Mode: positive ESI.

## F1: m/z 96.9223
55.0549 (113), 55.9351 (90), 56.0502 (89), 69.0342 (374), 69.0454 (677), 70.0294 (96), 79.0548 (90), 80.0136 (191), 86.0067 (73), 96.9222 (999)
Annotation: No confident formula. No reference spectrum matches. RT = 24 s

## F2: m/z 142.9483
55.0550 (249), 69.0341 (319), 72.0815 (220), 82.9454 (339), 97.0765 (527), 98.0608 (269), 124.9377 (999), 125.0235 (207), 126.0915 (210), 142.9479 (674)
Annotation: Neutral losses: H2O to 124.9377. No confident formula. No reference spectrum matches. RT = 24 s

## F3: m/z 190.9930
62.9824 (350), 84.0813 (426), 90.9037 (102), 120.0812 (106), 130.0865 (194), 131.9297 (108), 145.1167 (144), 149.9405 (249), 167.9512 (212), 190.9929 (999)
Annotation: Likely inorganic or metal-containing ion. This scan alone may not settle the call. RT = 25 s

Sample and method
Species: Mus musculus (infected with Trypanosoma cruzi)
Acquired on: Q Exactive
Study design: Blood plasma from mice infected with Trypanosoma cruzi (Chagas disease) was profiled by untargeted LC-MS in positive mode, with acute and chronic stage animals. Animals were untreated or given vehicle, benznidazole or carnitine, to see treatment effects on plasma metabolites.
Method: polar C18, positive mode, Q Exactive
Material: blood plasma
Latitude and longitude as deposited: 35.19 N, 97.44 W
Treatment: untreated
Extract: methanol (100%)
Health: acute Chagas disease
Data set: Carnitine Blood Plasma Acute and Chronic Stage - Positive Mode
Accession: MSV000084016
